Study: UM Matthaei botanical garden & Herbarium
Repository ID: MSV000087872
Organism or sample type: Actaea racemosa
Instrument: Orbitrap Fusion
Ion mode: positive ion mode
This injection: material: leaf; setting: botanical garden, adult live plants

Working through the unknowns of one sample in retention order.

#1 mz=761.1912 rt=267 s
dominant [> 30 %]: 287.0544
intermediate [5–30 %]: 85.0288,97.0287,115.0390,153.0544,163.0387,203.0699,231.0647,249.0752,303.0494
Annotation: Ion formula probably C35H37O19+. This ion alone may not settle the call. Confidence 0.61.
Assigned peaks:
- 85.0288 C4H5O2+
- 97.0287 C5H5O2+
- 115.0390 C5H7O3+
- 153.0544 C8H9O3+
- 163.0387 C9H7O3+
- 203.0699 C12H11O3+
- 231.0647 C13H11O4+
- 249.0752 C13H13O5+
- 287.0544 C15H11O6+
- 303.0494 C15H11O7+

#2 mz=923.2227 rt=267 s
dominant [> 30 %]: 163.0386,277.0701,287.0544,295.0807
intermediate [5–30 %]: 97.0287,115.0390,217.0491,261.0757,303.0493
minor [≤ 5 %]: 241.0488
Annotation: Ion formula probably C42H44NaO22+. This ion alone may not settle the call. Confidence 0.57.
Assigned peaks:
- 97.0287 C5H5O2+
- 115.0390 C5H7O3+
- 163.0386 C9H7O3+
- 217.0491 C12H9O4+
- 241.0488 C14H9O4+
- 261.0757 C14H13O5+
- 277.0701 C14H13O6+
- 295.0807 C14H15O7+

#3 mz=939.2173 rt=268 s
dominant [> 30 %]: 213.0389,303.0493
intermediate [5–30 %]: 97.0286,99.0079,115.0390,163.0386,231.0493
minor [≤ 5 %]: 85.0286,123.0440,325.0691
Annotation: Ion formula probably C42H44NaO23+. This ion alone may not settle the call. Confidence 0.75.
Assigned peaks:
- 97.0286 C5H5O2+
- 99.0079 C4H3O3+
- 115.0390 C5H7O3+
- 163.0386 C9H7O3+
- 213.0389 C9H9O6+
- 231.0493 C9H11O7+
- 325.0691 C16H14NaO6+

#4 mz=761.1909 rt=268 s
dominant [> 30 %]: 287.0544
intermediate [5–30 %]: 85.0288,97.0287,115.0390,203.0699,215.0699,231.0648,249.0752,303.0493,313.0914
Annotation: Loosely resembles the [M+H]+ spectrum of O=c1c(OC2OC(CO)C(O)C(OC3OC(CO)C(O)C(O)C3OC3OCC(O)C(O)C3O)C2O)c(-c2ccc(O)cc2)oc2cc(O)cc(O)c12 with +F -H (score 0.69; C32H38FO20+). Small ions: 115.0390 C5H7O3+, 97.0287 C5H5O2+, 85.0288 C4H5O2+.

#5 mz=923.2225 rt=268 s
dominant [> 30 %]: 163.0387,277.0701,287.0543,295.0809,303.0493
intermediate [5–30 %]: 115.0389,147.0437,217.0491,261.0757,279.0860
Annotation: Ion formula probably C42H44NaO22+. This ion alone may not settle the call. Confidence 0.52.
Assigned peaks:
- 115.0389 C5H7O3+
- 147.0437 C9H7O2+
- 163.0387 C9H7O3+
- 217.0491 C12H9O4+
- 261.0757 C14H13O5+
- 277.0701 C14H13O6+
- 279.0860 C14H15O6+
- 295.0809 C14H15O7+

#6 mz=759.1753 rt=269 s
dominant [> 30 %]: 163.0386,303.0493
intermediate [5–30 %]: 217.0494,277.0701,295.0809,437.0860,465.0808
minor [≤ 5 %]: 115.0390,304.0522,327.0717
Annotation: Tentatively O=C(C=Cc1ccc(O)c(O)c1)OC1C(OCC2OC(Oc3c(-c4ccc(O)c(O)c4)oc4cc(O)cc(O)c4c3=O)C(O)C(O)C2O)OCC(O)C1O or a related isomer (C35H34O19, [M+H]+). Class: Flavonoids. Confidence 0.51.
Assigned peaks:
- 115.0390 C5H7O3+
- 163.0386 C9H7O3+
- 217.0494 C12H9O4+
- 277.0701 C14H13O6+
- 295.0809 C14H15O7+
- 303.0493 C15H11O7+
- 437.0860 C23H17O9+
- 465.0808 C24H17O10+

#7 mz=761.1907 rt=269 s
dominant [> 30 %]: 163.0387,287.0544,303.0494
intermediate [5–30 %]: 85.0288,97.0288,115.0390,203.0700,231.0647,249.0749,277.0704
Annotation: Small ions: 115.0390 C5H7O3+, 97.0288 C5H5O2+, 85.0288 C4H5O2+.

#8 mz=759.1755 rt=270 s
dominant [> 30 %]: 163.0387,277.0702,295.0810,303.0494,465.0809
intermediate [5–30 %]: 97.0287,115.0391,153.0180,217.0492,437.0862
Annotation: Tentatively O=C(C=Cc1ccc(O)c(O)c1)OC1C(OCC2OC(Oc3c(-c4ccc(O)c(O)c4)oc4cc(O)cc(O)c4c3=O)C(O)C(O)C2O)OCC(O)C1O or a related isomer (C35H34O19, [M+H]+). Class: Flavonoids. Confidence 0.51.
Assigned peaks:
- 97.0287 C5H5O2+
- 115.0391 C5H7O3+
- 153.0180 C7H5O4+
- 163.0387 C9H7O3+
- 217.0492 C12H9O4+
- 277.0702 C14H13O6+
- 295.0810 C14H15O7+
- 303.0494 C15H11O7+
- 437.0862 C23H17O9+
- 465.0809 C24H17O10+

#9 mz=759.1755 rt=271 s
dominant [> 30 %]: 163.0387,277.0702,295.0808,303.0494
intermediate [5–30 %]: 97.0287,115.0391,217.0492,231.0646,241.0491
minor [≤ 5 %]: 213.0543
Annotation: Tentatively O=C(C=Cc1ccc(O)c(O)c1)OC1C(OCC2OC(Oc3c(-c4ccc(O)c(O)c4)oc4cc(O)cc(O)c4c3=O)C(O)C(O)C2O)OCC(O)C1O or a related isomer (C35H34O19, [M+H]+). Class: Flavonoids. Confidence 0.52.
Assigned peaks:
- 97.0287 C5H5O2+
- 115.0391 C5H7O3+
- 163.0387 C9H7O3+
- 213.0543 C13H9O3+
- 217.0492 C12H9O4+
- 231.0646 C13H11O4+
- 241.0491 C14H9O4+
- 277.0702 C14H13O6+
- 295.0808 C14H15O7+
- 303.0494 C15H11O7+

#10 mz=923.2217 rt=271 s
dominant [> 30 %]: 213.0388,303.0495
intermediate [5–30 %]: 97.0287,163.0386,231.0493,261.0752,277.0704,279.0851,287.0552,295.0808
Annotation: Ion formula probably C42H44NaO22+. This ion alone may not settle the call. Confidence 0.68.
Assigned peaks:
- 97.0287 C5H5O2+
- 163.0386 C9H7O3+
- 213.0388 C9H9O6+
- 231.0493 C9H11O7+
- 261.0752 C14H13O5+
- 277.0704 C14H13O6+
- 287.0552 C15H11O6+
- 295.0808 C14H15O7+
- 303.0495 C15H11O7+

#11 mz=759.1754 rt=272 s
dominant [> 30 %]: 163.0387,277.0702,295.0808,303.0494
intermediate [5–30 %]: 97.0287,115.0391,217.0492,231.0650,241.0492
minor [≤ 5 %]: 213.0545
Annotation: Tentatively O=C(C=Cc1ccc(O)c(O)c1)OC1C(OCC2OC(Oc3c(-c4ccc(O)c(O)c4)oc4cc(O)cc(O)c4c3=O)C(O)C(O)C2O)OCC(O)C1O or a related isomer (C35H34O19, [M+H]+). Class: Flavonoids. Confidence 0.52.
Assigned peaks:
- 97.0287 C5H5O2+
- 115.0391 C5H7O3+
- 163.0387 C9H7O3+
- 213.0545 C13H9O3+
- 217.0492 C12H9O4+
- 231.0650 C13H11O4+
- 241.0492 C14H9O4+
- 277.0702 C14H13O6+
- 295.0808 C14H15O7+
- 303.0494 C15H11O7+

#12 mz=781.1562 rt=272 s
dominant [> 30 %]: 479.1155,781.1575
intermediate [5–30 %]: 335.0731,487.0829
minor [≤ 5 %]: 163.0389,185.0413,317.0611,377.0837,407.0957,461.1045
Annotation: Tentatively O=C(C=Cc1ccc(O)c(O)c1)OC1C(OCC2OC(Oc3c(-c4ccc(O)c(O)c4)oc4cc(O)cc(O)c4c3=O)C(O)C(O)C2O)OCC(O)C1O or a related isomer (C35H34O19, [M+Na]+). Confidence 0.50.
Assigned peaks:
- 185.0413 C6H10NaO5+
- 335.0731 C14H16NaO8+
- 461.1045 C20H22NaO11+
- 487.0829 C21H20NaO12+
- 781.1575 precursor
Structure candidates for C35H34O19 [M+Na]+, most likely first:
- O=C(C=Cc1ccc(O)c(O)c1)OC1C(OCC2OC(Oc3c(-c4ccc(O)c(O)c4)oc4cc(O)cc(O)c4c3=O)C(O)C(O)C2O)OCC(O)C1O (0.13)
- not listed (0.87)

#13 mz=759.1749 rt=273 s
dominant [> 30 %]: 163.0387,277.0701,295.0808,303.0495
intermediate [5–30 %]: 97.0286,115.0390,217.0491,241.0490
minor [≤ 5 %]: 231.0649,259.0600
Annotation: Tentatively O=C(C=Cc1ccc(O)c(O)c1)OC1C(OCC2OC(Oc3c(-c4ccc(O)c(O)c4)oc4cc(O)cc(O)c4c3=O)C(O)C(O)C2O)OCC(O)C1O or a related isomer (C35H34O19, [M+H]+). Class: Flavonoids. Confidence 0.52.
Assigned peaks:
- 97.0286 C5H5O2+
- 115.0390 C5H7O3+
- 163.0387 C9H7O3+
- 217.0491 C12H9O4+
- 231.0649 C13H11O4+
- 241.0490 C14H9O4+
- 259.0600 C14H11O5+
- 277.0701 C14H13O6+
- 295.0808 C14H15O7+
- 303.0495 C15H11O7+

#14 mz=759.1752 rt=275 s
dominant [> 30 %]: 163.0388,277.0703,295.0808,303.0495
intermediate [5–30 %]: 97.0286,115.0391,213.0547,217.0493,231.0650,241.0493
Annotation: Tentatively O=C(C=Cc1ccc(O)c(O)c1)OC1C(OCC2OC(Oc3c(-c4ccc(O)c(O)c4)oc4cc(O)cc(O)c4c3=O)C(O)C(O)C2O)OCC(O)C1O or a related isomer (C35H34O19, [M+H]+). Class: Flavonoids. Confidence 0.52.
Assigned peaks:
- 97.0286 C5H5O2+
- 115.0391 C5H7O3+
- 163.0388 C9H7O3+
- 213.0547 C13H9O3+
- 217.0493 C12H9O4+
- 231.0650 C13H11O4+
- 241.0493 C14H9O4+
- 277.0703 C14H13O6+
- 295.0808 C14H15O7+
- 303.0495 C15H11O7+

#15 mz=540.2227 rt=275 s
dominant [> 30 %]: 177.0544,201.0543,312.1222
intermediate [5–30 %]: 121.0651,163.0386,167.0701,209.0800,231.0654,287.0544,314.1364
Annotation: Tentatively COc1cc(C=CC(=O)NCCc2ccc(O)cc2)ccc1OC(CO)C(O)c1cc(OC)c(O)c(OC)c1 (C29H33NO9, [M+H]+). Confidence 0.65.
Assigned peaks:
- 121.0651 C8H9O+
- 163.0386 C9H7O3+
- 167.0701 C9H11O3+
- 177.0544 C10H9O3+
- 201.0543 C12H9O3+
- 209.0800 C11H13O4+
- 231.0654 C13H11O4+
- 287.0544 C15H11O6+
- 312.1222 C18H18NO4+
- 314.1364 C15H22O7+•
Structure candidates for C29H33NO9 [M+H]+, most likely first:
- COc1cc(C=CC(=O)NCCc2ccc(O)cc2)ccc1OC(CO)C(O)c1cc(OC)c(O)c(OC)c1 (0.65)
- not listed (0.35)

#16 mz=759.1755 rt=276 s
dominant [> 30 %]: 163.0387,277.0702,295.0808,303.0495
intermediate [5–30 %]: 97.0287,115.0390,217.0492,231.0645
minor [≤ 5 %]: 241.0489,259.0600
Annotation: Tentatively O=C(C=Cc1ccc(O)c(O)c1)OC1C(OCC2OC(Oc3c(-c4ccc(O)c(O)c4)oc4cc(O)cc(O)c4c3=O)C(O)C(O)C2O)OCC(O)C1O or a related isomer (C35H34O19, [M+H]+). Class: Flavonoids. Confidence 0.52.
Assigned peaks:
- 97.0287 C5H5O2+
- 115.0390 C5H7O3+
- 163.0387 C9H7O3+
- 217.0492 C12H9O4+
- 231.0645 C13H11O4+
- 241.0489 C14H9O4+
- 259.0600 C14H11O5+
- 277.0702 C14H13O6+
- 295.0808 C14H15O7+
- 303.0495 C15H11O7+

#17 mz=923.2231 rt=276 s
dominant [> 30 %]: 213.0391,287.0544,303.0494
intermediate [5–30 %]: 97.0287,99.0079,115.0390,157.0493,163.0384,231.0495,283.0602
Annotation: Small ions: 115.0390 C5H7O3+, 99.0079 C4H3O3+, 97.0287 C5H5O2+.

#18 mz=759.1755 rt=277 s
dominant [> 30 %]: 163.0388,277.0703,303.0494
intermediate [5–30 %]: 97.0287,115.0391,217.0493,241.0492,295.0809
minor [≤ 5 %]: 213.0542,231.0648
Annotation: Tentatively O=C(C=Cc1ccc(O)c(O)c1)OC1C(OCC2OC(Oc3c(-c4ccc(O)c(O)c4)oc4cc(O)cc(O)c4c3=O)C(O)C(O)C2O)OCC(O)C1O or a related isomer (C35H34O19, [M+H]+). Class: Flavonoids. Confidence 0.52.
Assigned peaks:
- 97.0287 C5H5O2+
- 115.0391 C5H7O3+
- 163.0388 C9H7O3+
- 217.0493 C12H9O4+
- 231.0648 C13H11O4+
- 241.0492 C14H9O4+
- 277.0703 C14H13O6+
- 295.0809 C14H15O7+
- 303.0494 C15H11O7+

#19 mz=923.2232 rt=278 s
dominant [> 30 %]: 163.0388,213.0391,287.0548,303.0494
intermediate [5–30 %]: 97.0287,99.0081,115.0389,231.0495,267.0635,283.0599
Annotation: Small ions: 115.0389 C5H7O3+, 99.0081 C4H3O3+, 97.0287 C5H5O2+.

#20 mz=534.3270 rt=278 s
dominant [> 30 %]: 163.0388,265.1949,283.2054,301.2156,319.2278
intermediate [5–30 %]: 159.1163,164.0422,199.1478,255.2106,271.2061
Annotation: Likely formula C26H44O10 ([M+NH4]+, ion C26H48NO10+). Class: Prenol lipids. Confidence 0.95.
Assigned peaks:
- 159.1163 C12H15+
- 163.0388 C9H7O3+
- 199.1478 C15H19+
- 255.2106 C19H27+
- 265.1949 C20H25+
- 271.2061 C19H27O+
- 283.2054 C20H27O+

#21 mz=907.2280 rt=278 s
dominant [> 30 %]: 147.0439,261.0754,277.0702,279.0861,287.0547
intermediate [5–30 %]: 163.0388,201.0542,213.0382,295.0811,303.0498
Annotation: Ion formula probably C44H43O21+. Confidence 0.58.
Assigned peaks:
- 147.0439 C9H7O2+
- 163.0388 C9H7O3+
- 201.0542 C12H9O3+
- 261.0754 C14H13O5+
- 277.0702 C14H13O6+
- 279.0861 C14H15O6+
- 287.0547 C15H11O6+
- 295.0811 C14H15O7+
- 303.0498 C15H11O7+

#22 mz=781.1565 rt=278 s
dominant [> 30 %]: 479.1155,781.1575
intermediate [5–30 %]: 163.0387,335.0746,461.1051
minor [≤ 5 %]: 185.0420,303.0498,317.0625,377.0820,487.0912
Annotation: Likely formula C35H34O19 ([M+Na]+, ion C35H34NaO19+). Confidence 0.75.
Assigned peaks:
- 163.0387 C9H7O3+
- 335.0746 C14H16NaO8+
- 461.1051 C20H22NaO11+
- 781.1575 precursor
Structure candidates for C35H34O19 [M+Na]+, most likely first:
- O=C(C=Cc1ccc(O)c(O)c1)OC1C(OCC2OC(Oc3c(-c4ccc(O)c(O)c4)oc4cc(O)cc(O)c4c3=O)C(O)C(O)C2O)OCC(O)C1O (0.13)
- not listed (0.87)

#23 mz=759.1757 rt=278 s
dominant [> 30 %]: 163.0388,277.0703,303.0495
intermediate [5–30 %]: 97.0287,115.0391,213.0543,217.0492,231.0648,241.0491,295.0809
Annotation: Tentatively O=C(C=Cc1ccc(O)c(O)c1)OC1C(OCC2OC(Oc3c(-c4ccc(O)c(O)c4)oc4cc(O)cc(O)c4c3=O)C(O)C(O)C2O)OCC(O)C1O or a related isomer (C35H34O19, [M+H]+). Class: Flavonoids. Confidence 0.52.
Assigned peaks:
- 97.0287 C5H5O2+
- 115.0391 C5H7O3+
- 163.0388 C9H7O3+
- 213.0543 C13H9O3+
- 217.0492 C12H9O4+
- 231.0648 C13H11O4+
- 241.0491 C14H9O4+
- 277.0703 C14H13O6+
- 295.0809 C14H15O7+
- 303.0495 C15H11O7+

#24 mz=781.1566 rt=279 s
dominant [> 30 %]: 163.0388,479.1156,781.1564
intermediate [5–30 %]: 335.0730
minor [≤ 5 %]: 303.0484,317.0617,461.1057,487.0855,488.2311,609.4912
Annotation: Likely formula C35H34O19 ([M+Na]+, ion C35H34NaO19+). Confidence 0.75.
Assigned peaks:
- 163.0388 C9H7O3+
- 303.0484 C13H12NaO7+
- 335.0730 C14H16NaO8+
- 479.1156 C20H24NaO12+
- 781.1564 precursor
Structure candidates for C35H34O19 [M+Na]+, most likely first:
- O=C(C=Cc1ccc(O)c(O)c1)OC1C(OCC2OC(Oc3c(-c4ccc(O)c(O)c4)oc4cc(O)cc(O)c4c3=O)C(O)C(O)C2O)OCC(O)C1O (0.12)
- not listed (0.88)

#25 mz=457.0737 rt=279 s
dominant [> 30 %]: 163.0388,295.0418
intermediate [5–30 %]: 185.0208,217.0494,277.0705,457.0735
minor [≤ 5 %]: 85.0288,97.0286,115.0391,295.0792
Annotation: Likely Fukinolic acid, O=C(C=Cc1ccc(O)c(O)c1)OC(C(=O)O)C(O)(Cc1ccc(O)c(O)c1)C(=O)O or a close isomer (C20H18O11, [M+Na]+). Class: Cinnamic acids and derivatives. Confidence 0.85.
Assigned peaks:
- 97.0286 C5H5O2+
- 115.0391 C5H7O3+
- 163.0388 C9H7O3+
- 185.0208 C9H6NaO3+
- 217.0494 C12H9O4+
- 277.0705 C14H13O6+
- 295.0418 C11H12NaO8+
- 457.0735 precursor
Structure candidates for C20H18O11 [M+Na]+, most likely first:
- Fukinolic acid, O=C(C=Cc1ccc(O)c(O)c1)OC(C(=O)O)C(O)(Cc1ccc(O)c(O)c1)C(=O)O (0.46)
- not listed (0.54)

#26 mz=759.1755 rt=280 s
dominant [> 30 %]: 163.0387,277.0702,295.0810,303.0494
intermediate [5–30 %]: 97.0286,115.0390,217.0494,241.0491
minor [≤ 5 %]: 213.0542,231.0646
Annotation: Tentatively O=C(C=Cc1ccc(O)c(O)c1)OC1C(OCC2OC(Oc3c(-c4ccc(O)c(O)c4)oc4cc(O)cc(O)c4c3=O)C(O)C(O)C2O)OCC(O)C1O or a related isomer (C35H34O19, [M+H]+). Class: Flavonoids. Confidence 0.52.
Assigned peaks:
- 97.0286 C5H5O2+
- 115.0390 C5H7O3+
- 163.0387 C9H7O3+
- 213.0542 C13H9O3+
- 217.0494 C12H9O4+
- 231.0646 C13H11O4+
- 241.0491 C14H9O4+
- 277.0702 C14H13O6+
- 295.0810 C14H15O7+
- 303.0494 C15H11O7+

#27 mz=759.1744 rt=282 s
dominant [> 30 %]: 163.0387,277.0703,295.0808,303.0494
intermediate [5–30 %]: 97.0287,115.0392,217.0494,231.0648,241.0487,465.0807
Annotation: Tentatively O=C(C=Cc1ccc(O)c(O)c1)OC1C(OCC2OC(Oc3c(-c4ccc(O)c(O)c4)oc4cc(O)cc(O)c4c3=O)C(O)C(O)C2O)OCC(O)C1O or a related isomer (C35H34O19, [M+H]+). Class: Flavonoids. Confidence 0.52.
Assigned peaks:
- 97.0287 C5H5O2+
- 115.0392 C5H7O3+
- 163.0387 C9H7O3+
- 217.0494 C12H9O4+
- 231.0648 C13H11O4+
- 241.0487 C14H9O4+
- 277.0703 C14H13O6+
- 295.0808 C14H15O7+
- 303.0494 C15H11O7+
- 465.0807 C24H17O10+

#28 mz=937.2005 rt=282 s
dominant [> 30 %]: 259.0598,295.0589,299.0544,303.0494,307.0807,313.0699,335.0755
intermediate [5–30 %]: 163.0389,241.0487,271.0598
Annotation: Ion formula probably C42H42NaO23+. This ion alone may not settle the call. Confidence 0.60.
Assigned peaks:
- 163.0389 C9H7O3+
- 241.0487 C14H9O4+
- 259.0598 C14H11O5+
- 271.0598 C15H11O5+

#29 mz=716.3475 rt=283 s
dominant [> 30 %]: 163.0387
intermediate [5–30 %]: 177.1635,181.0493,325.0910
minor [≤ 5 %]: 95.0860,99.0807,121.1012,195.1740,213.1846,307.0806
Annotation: Ion formula probably C32H55NNaO15+. This ion alone may not settle the call. Confidence 0.78.
Assigned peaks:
- 163.0387 C9H7O3+
- 177.1635 C13H21+
- 181.0493 C9H9O4+
- 213.1846 C13H25O2+

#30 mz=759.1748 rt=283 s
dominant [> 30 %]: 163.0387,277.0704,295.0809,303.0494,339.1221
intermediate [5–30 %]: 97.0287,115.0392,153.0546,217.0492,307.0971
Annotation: Tentatively O=C(C=Cc1ccc(O)c(O)c1)OC1C(OCC2OC(Oc3c(-c4ccc(O)c(O)c4)oc4cc(O)cc(O)c4c3=O)C(O)C(O)C2O)OCC(O)C1O or a related isomer (C35H34O19, [M+H]+). Class: Flavonoids. Confidence 0.51.
Assigned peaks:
- 97.0287 C5H5O2+
- 115.0392 C5H7O3+
- 153.0546 C8H9O3+
- 163.0387 C9H7O3+
- 217.0492 C12H9O4+
- 277.0704 C14H13O6+
- 295.0809 C14H15O7+
- 303.0494 C15H11O7+
- 307.0971 C19H15O4+
- 339.1221 C20H19O5+

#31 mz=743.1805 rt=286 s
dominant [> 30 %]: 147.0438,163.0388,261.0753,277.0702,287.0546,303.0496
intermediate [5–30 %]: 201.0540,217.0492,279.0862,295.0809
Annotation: Tentatively O=C(C=Cc1ccc(O)c(O)c1)OC1C(OC2C(Oc3c(-c4ccc(O)cc4)oc4cc(O)cc(O)c4c3=O)OC(CO)C(O)C2O)OCC(O)C1O or a related isomer (C35H34O18, [M+H]+). Class: Flavonoids. Confidence 0.52.
Assigned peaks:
- 147.0438 C9H7O2+
- 163.0388 C9H7O3+
- 201.0540 C12H9O3+
- 217.0492 C12H9O4+
- 261.0753 C14H13O5+
- 277.0702 C14H13O6+
- 279.0862 C14H15O6+
- 287.0546 C15H11O6+
- 295.0809 C14H15O7+
- 303.0496 C15H11O7+
Structure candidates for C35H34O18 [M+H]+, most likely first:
- O=C(C=Cc1ccc(O)c(O)c1)OC1C(OC2C(Oc3c(-c4ccc(O)cc4)oc4cc(O)cc(O)c4c3=O)OC(CO)C(O)C2O)OCC(O)C1O (0.43)
- O=C(C=Cc1ccc(O)c(O)c1)OC1C(OCC2OC(Oc3c(-c4ccc(O)cc4)oc4cc(O)cc(O)c4c3=O)C(O)C(O)C2O)OCC(O)C1O (in silico) (0.03)
- not listed (0.54)

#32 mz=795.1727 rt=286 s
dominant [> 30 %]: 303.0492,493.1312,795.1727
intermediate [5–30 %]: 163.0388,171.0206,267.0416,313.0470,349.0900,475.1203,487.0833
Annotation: Likely formula C36H36O19 ([M+Na]+, ion C36H36NaO19+). Class: Flavonoids. Confidence 0.96.
Assigned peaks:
- 163.0388 C9H7O3+
- 313.0470 C18H10NaO4+
- 349.0900 C15H18NaO8+
- 475.1203 C21H24NaO11+
- 487.0833 C21H20NaO12+
- 795.1727 precursor
Structure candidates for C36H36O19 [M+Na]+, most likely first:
- CC1OC(OCC2OC(Oc3c(-c4ccc(O)c(O)c4)oc4cc(O)cc(O)c4c3=O)C(O)C(O)C2O)C(O)C(O)C1OC(=O)C=Cc1ccc(O)c(O)c1 (0.06)
- CC1OC(OCC2OC(Oc3c(-c4ccc(O)c(O)c4)oc4cc(O)cc(O)c4c3=O)C(O)C(O)C2O)C(OC(=O)C=Cc2ccc(O)c(O)c2)C(O)C1O (0.04)
- CC1OC(OCC2OC(Oc3cc4c(=O)cc(O)cc-4oc3-c3cc(O)c(O)c(O)c3)C(O)C(O)C2O)C(O)C(O)C1OC(=O)C=Cc1ccc(O)c(O)c1 (in silico) (0.03)
- not listed (0.87)

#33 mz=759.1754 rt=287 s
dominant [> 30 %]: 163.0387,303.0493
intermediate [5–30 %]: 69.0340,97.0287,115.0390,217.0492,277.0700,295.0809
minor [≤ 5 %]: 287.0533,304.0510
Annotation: Tentatively O=C(C=Cc1ccc(O)c(O)c1)OC1C(OCC2OC(Oc3c(-c4ccc(O)c(O)c4)oc4cc(O)cc(O)c4c3=O)C(O)C(O)C2O)OCC(O)C1O or a related isomer (C35H34O19, [M+H]+). Class: Flavonoids. Confidence 0.51.
Assigned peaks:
- 69.0340 C4H5O+
- 97.0287 C5H5O2+
- 115.0390 C5H7O3+
- 163.0387 C9H7O3+
- 217.0492 C12H9O4+
- 277.0700 C14H13O6+
- 295.0809 C14H15O7+
- 303.0493 C15H11O7+

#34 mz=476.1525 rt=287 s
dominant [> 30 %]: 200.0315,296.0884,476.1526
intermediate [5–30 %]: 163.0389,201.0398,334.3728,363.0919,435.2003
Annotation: Tentative formulas, best first: C21H27NNaO10+, score 0.32; C16H31NO13P+, score 0.12. Precursor loses C6H12O6 to 296.0884.
